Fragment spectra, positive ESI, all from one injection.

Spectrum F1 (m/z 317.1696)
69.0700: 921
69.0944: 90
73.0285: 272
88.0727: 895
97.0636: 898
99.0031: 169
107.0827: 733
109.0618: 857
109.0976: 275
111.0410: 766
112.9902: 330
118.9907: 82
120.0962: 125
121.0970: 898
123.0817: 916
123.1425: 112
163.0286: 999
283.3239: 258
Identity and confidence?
Ion formula probably C17H26NaO4+. Confidence 0.67. It comes off at 27.2 min.
Peaks:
69.0700 = C5H9+
73.0285 = C3H5O2+
97.0636 = C6H9O+
109.0618 = C5H10NaO+
111.0410 = C4H8NaO2+

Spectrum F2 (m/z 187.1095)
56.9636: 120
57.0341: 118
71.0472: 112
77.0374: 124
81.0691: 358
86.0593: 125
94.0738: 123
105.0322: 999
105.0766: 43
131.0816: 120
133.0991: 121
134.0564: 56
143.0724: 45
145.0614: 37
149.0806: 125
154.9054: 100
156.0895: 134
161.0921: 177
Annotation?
Ion formula probably C13H15O+. Confidence 0.57. It comes off at 27.2 min.
Peaks:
57.0341 = C3H5O+ loss of C10H10
77.0374 = C6H5+ loss of C7H10O
81.0691 = C6H9+ loss of C7H6O
105.0322 = C7H5O+ loss of C6H10
133.0991 = C10H13+ loss of C3H2O

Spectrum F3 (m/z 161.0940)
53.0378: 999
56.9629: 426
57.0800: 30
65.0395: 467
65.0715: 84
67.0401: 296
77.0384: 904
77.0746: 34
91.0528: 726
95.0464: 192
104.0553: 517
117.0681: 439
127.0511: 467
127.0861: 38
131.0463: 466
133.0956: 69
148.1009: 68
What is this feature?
Ion formula probably C11H13O+. A better scan would help confirm this. Confidence 0.77. It comes off at 27.3 min.
Candidates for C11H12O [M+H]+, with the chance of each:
1-[(1E)-buta-1,3-dienyl]-4-methoxybenzene, C=CC=Cc1ccc(OC)cc1 (9%)
3-methoxy-1,1a,6,6a-tetrahydrocyclopropa[a]indene, COc1ccc2c(c1)C1CC1C2 (3%)
not listed (88%)
Peaks:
53.0378 = C4H5+ loss of C7H8O
77.0384 = C6H5+ loss of C5H8O
91.0528 = C7H7+ loss of C4H6O
117.0681 = C9H9+ loss of C2H4O

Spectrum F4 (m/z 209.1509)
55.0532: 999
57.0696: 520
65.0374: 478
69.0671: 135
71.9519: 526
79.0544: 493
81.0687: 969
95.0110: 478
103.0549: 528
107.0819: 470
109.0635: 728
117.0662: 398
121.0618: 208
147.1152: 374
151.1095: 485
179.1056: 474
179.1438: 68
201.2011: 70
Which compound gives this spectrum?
Ion formula probably C13H21O2+. A better scan would help confirm this. Confidence 0.85. It comes off at 27.3 min.
Peaks:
55.0532 = C4H7+ loss of C9H14O2
57.0696 = C4H9+ loss of C9H12O2
65.0374 = C5H5+ loss of C8H16O2
79.0544 = C6H7+ loss of C7H14O2
81.0687 = C6H9+ loss of C7H12O2
95.0110 = C5H3O2+ loss of C8H18
109.0635 = C7H9O+ loss of C6H12O
147.1152 = C11H15+ loss of C2H6O2
151.1095 = C10H15O+ loss of C3H6O
179.1056 = C11H15O2+ loss of C2H6

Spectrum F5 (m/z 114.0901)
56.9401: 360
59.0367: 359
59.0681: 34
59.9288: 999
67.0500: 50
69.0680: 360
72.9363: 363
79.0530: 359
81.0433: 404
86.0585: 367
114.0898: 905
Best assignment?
C6H12NO+; most likely C6H11NO as [M+H]+. No structure assigned. Some main peaks are unassigned, so the spectrum may be mixed. It comes off at 27.3 min.

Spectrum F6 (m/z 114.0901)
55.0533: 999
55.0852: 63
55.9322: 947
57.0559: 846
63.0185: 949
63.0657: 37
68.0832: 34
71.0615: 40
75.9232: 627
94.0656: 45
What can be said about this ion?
C6H12NO+; most likely C6H11NO as [M+H]+. No structure assigned. Some main peaks are unassigned, so the spectrum may be mixed. It comes off at 27.4 min.

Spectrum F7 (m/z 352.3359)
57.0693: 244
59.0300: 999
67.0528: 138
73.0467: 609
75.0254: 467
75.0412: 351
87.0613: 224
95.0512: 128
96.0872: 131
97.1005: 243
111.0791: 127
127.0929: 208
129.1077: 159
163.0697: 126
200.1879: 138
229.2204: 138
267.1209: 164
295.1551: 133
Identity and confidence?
Low-mass fragments fit 97.1005 C7H13+, 57.0693 C4H9+. No confident formula. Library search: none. It comes off at 27.4 min.

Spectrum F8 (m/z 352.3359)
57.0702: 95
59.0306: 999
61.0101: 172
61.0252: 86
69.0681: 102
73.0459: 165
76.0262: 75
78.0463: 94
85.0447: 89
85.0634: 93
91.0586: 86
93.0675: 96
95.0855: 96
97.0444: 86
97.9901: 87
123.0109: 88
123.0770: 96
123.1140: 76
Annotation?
Low-mass fragments fit 95.0855 C7H11+, 57.0702 C4H9+. No confident formula. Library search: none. It comes off at 27.4 min.

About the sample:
Organism: Brachypodium distachyon
Mass spectrometer: 6520 Quadrupole Time-of-Flight LC/MS
Study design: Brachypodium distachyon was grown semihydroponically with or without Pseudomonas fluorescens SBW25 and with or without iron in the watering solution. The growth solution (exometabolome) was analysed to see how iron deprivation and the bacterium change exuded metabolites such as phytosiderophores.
Material: plant growth solution
Strain: Bd21 and SBW25
Project: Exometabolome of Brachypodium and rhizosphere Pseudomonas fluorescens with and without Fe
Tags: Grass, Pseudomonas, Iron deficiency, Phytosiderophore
